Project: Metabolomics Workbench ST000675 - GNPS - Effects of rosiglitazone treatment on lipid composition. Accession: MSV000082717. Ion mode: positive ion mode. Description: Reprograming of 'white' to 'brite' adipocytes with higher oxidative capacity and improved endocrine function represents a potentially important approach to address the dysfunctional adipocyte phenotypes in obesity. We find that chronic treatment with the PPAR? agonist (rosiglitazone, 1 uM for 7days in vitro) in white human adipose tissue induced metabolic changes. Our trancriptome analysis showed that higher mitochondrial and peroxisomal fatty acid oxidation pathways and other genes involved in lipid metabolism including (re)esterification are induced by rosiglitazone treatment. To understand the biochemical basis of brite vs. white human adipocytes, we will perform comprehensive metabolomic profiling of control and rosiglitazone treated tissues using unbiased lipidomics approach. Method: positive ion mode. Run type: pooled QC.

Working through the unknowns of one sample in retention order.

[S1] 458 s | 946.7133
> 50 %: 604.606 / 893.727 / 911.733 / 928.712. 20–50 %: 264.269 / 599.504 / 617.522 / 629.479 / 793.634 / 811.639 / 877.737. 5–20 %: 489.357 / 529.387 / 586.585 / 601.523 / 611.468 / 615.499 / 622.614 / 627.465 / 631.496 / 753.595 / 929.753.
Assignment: Tentative composition C52H100NO13+. A better scan would help confirm this.

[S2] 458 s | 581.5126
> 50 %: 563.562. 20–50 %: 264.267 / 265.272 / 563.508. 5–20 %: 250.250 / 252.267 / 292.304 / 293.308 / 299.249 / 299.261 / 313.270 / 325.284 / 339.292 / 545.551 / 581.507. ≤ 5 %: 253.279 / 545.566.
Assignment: Tentative composition C36H69O5+. A better scan would help confirm this. Much of the strong signal is not assigned to this ion.

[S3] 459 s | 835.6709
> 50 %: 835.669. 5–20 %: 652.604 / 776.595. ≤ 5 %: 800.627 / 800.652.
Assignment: Likely formula C47H93N2O6P ([M+Na]+, ion C47H93N2NaO6P+). Confidence 0.75.
Assigned peaks: 835.669 = C47H93N2NaO6P+ precursor; 776.595 = C44H84NNaO6P+ (loss of C3H9N)

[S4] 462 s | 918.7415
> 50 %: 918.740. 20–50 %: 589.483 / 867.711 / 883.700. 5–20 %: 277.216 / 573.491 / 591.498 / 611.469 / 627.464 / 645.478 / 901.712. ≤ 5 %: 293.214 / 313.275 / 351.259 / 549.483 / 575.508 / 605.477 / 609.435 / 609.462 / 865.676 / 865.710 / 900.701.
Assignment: Tentative composition C55H100NO9+.
Assigned peaks: 918.740 = C55H100NO9+ precursor; 901.712 = C55H97O9+ (loss of NH3); 883.700 = C55H95O8+ (loss of H2O + NH3); 645.478 = C39H65O7+; 609.435 = C35H61O8+; 605.477 = C37H65O6+; 591.498 = C37H67O5+; 589.483 = C37H65O5+; 575.508 = C37H67O4+; 573.491 = C37H65O4+; 313.275 = C19H37O3+; 277.216 = C18H29O2+

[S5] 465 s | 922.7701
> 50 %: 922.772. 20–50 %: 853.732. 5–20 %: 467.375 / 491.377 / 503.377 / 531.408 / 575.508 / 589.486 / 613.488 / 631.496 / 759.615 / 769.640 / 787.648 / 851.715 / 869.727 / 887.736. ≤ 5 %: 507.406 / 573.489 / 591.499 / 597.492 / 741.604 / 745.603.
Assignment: Tentative composition C55H104NO9+. Confidence 0.74.
Assigned peaks: 922.772 = C55H104NO9+ precursor; 887.736 = C55H99O8+ (loss of H2O + NH3); 869.727 = C55H97O7+ (loss of 2 H2O + NH3); 851.715 = C55H95O6+ (loss of H9NO3); 591.499 = C37H67O5+; 589.486 = C37H65O5+; 575.508 = C37H67O4+; 573.489 = C37H65O4+; 507.406 = C31H55O5+; 467.375 = C28H51O5+

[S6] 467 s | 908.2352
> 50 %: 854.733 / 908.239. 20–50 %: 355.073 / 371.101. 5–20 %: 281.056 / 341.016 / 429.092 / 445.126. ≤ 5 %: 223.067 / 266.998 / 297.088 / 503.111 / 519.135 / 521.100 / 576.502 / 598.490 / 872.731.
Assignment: Reads as siloxane background ion. A better scan would help confirm this. Confidence 0.93.

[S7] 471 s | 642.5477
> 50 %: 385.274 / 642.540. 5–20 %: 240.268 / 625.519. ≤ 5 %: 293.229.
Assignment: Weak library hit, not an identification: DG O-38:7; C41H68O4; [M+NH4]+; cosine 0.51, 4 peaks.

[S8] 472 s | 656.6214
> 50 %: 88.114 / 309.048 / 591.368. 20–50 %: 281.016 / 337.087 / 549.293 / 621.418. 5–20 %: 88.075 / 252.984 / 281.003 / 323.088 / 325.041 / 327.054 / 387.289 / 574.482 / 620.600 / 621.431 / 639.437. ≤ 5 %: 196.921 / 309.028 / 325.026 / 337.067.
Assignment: Tentative composition C40H82NO5+. A better scan would help confirm this.

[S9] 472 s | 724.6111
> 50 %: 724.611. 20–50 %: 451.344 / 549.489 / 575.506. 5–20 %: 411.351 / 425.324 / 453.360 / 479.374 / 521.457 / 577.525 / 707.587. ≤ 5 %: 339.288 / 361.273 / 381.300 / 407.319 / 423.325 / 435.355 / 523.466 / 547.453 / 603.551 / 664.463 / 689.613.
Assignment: Tentative composition C43H82NO7+. Confidence 0.53.
Assigned peaks: 724.611 = C43H82NO7+ precursor; 707.587 = C43H79O7+ (loss of NH3); 577.525 = C40H67NO+•; 575.506 = C37H67O4+; 549.489 = C35H65O4+; 521.457 = C33H61O4+; 479.374 = C29H51O5+; 453.360 = C27H49O5+; 451.344 = C27H47O5+; 407.319 = C25H43O4+; 381.300 = C23H41O4+; 361.273 = C23H37O3+; 339.288 = C21H39O3+

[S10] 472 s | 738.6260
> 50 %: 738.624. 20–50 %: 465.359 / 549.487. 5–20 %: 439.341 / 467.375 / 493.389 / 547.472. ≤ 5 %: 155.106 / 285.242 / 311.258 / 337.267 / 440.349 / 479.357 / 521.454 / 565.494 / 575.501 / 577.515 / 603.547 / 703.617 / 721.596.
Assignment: Tentative composition C44H84NO7+.
Assigned peaks: 738.624 = C44H84NO7+ precursor; 721.596 = C44H81O7+ (loss of NH3); 549.487 = C35H65O4+; 547.472 = C35H63O4+; 493.389 = C30H53O5+; 467.375 = C28H51O5+; 465.359 = C28H49O5+; 439.341 = C26H47O5+; 311.258 = C19H35O3+; 285.242 = C17H33O3+; 155.106 = C9H15O2+

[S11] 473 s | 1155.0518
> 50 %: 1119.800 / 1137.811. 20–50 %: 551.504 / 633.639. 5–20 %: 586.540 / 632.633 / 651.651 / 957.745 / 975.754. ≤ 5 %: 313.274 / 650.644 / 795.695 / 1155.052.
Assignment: The ion is C70H140NO10+. Another ion of the same compound would help confirm this. Much of the strong signal is not assigned to this ion.

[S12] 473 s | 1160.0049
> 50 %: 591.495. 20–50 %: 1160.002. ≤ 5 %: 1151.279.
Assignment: Tentative composition C70H136NaO10+. Another ion of the same compound would help confirm this.

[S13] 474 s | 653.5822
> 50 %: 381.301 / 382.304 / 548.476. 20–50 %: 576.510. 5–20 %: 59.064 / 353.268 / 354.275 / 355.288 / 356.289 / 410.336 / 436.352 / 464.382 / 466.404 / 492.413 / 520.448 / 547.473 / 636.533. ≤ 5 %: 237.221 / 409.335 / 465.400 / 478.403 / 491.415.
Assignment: The ion is C39H77N2O5+. Another ion of the same compound would help confirm this.

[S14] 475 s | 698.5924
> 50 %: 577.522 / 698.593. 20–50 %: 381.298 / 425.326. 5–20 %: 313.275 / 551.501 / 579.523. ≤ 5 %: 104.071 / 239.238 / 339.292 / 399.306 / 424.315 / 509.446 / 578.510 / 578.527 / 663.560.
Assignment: Tentative composition C41H80NO7+.
Assigned peaks: 698.593 = C41H80NO7+ precursor; 577.522 = C37H69O4+; 551.501 = C35H67O4+; 425.326 = C25H45O5+; 339.292 = C21H39O3+; 313.275 = C19H37O3+

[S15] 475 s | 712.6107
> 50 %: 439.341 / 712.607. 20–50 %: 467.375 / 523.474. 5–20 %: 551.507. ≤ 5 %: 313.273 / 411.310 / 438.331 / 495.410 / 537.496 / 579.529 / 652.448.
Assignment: Tentative composition C42H82NO7+.
Assigned peaks: 712.607 = C42H82NO7+ precursor; 551.507 = C35H67O4+; 523.474 = C33H63O4+; 467.375 = C28H51O5+; 439.341 = C26H47O5+; 411.310 = C24H43O5+

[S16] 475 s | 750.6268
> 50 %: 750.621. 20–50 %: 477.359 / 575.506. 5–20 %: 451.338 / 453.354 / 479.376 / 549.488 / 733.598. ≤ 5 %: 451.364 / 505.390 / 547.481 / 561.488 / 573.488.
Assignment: Tentative composition C45H84NO7+.
Assigned peaks: 750.621 = C45H84NO7+ precursor; 733.598 = C45H81O7+ (loss of NH3); 575.506 = C37H67O4+; 573.488 = C37H65O4+; 561.488 = C36H65O4+; 549.488 = C35H65O4+; 505.390 = C31H53O5+; 479.376 = C29H51O5+; 477.359 = C29H49O5+; 451.364 = C24H51O7+

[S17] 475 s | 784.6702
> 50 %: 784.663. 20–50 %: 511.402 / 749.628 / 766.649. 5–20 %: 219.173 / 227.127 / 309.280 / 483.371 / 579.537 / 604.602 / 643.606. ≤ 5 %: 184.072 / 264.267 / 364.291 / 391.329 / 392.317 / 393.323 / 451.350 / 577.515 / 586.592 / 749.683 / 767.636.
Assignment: Likely the lipid HexCer 40:1;O2 (C46H89NO8, [M+H]+). Confidence 0.75.
Assigned peaks: 784.663 = C46H90NO8+ precursor; 749.628 = C46H85O7+ (loss of H2O + NH3); 643.606 = C43H79O3+; 604.602 = C40H78NO2+; 586.592 = C40H76NO+; 579.537 = C37H71O4+; 511.402 = C30H55O6+; 483.371 = C28H51O6+; 393.323 = C21H45O6+; 392.317 = C24H42NO3+; 309.280 = C20H37O2+

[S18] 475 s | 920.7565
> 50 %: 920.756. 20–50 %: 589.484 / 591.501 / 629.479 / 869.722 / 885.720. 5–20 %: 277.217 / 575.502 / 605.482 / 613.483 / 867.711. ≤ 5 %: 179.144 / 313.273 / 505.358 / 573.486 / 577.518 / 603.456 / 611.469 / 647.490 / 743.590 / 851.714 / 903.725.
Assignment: Tentative composition C55H102NO9+. Likely class: Glycerolipids. Confidence 0.80.
Assigned peaks: 920.756 = C55H102NO9+ precursor; 885.720 = C55H97O8+ (loss of H2O + NH3); 867.711 = C55H95O7+ (loss of 2 H2O + NH3); 647.490 = C39H67O7+; 605.482 = C37H65O6+; 591.501 = C37H67O5+; 589.484 = C37H65O5+; 577.518 = C37H69O4+; 575.502 = C37H67O4+; 573.486 = C37H65O4+; 277.217 = C18H29O2+; 179.144 = C12H19O+

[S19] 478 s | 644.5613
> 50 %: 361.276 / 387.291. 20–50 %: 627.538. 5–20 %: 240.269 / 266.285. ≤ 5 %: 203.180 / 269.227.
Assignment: Tentative composition C41H74NO4+.
Assigned peaks: 627.538 = C41H71O4+ (loss of NH3); 387.291 = C25H39O3+; 361.276 = C23H37O3+; 269.227 = C20H29+; 266.285 = C18H36N+; 240.269 = C16H34N+

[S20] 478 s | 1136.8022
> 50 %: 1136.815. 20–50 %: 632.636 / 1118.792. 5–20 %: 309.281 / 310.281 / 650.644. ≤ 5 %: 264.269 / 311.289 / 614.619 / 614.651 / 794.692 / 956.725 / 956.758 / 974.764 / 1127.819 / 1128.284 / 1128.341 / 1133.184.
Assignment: Likely formula C60H113NO18 ([M+H]+, ion C60H114NO18+). Likely class: Sphingolipids. Confidence 0.93.
Possible structures for C60H113NO18 [M+H]+ (probability): CCCCCCCCCCCCCC=CC(O)C(COC1OC(CO)C(OC2OC(CO)C(OC3OC(CO)C(O)C(O)C3O)C(O)C2O)C(O)C1O)NC(=O)CCCCCCCCCCCCCCCCCCCCCCC: 0.08; CCCCCCCCCCCCCC=CC(O)C(COC1OC(CO)C(O)C(OC2OC(CO)C(O)C(O)C2O)C1OC1OC(CO)C(O)C(O)C1O)NC(=O)CCCCCCCCCCCCCCCCCCCCCCC: 0.06; CCCCCCCCCCCCCC=CC(O)C(COC1OC(COC2OC(CO)C(OC3OC(CO)C(O)C(O)C3O)C(O)C2O)C(O)C(O)C1O)NC(=O)CCCCCCCCCCCCCCCCCCCCCCC: 0.03; other: 0.83
Assigned peaks: 1136.815 = C60H114NO18+ precursor; 1118.792 = C60H112NO17+ (loss of H2O); 974.764 = C58H104NO10+; 794.692 = C48H92NO7+; 650.644 = C42H84NO3+; 632.636 = C42H82NO2+; 309.281 = C20H37O2+; 264.269 = C18H34N+

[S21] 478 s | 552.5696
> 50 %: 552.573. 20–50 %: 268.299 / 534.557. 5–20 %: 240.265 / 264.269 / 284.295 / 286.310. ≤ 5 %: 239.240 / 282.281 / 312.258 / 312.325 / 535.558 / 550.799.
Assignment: Tentative composition C36H74NO2+. This spectrum alone may not be enough to confirm it.

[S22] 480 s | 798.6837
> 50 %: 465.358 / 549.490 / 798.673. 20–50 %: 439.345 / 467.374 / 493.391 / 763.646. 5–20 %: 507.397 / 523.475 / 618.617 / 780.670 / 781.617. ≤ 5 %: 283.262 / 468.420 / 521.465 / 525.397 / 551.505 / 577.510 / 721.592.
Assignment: The ion is C47H92NO8+. Likely class: Sphingolipids. A better scan would help confirm this. Confidence 0.93.
Assigned peaks: 780.670 = C47H90NO7+ (loss of H2O); 763.646 = C47H87O7+ (loss of H2O + NH3); 618.617 = C41H80NO2+; 549.490 = C35H65O4+; 523.475 = C33H63O4+; 467.374 = C28H51O5+; 439.345 = C26H47O5+
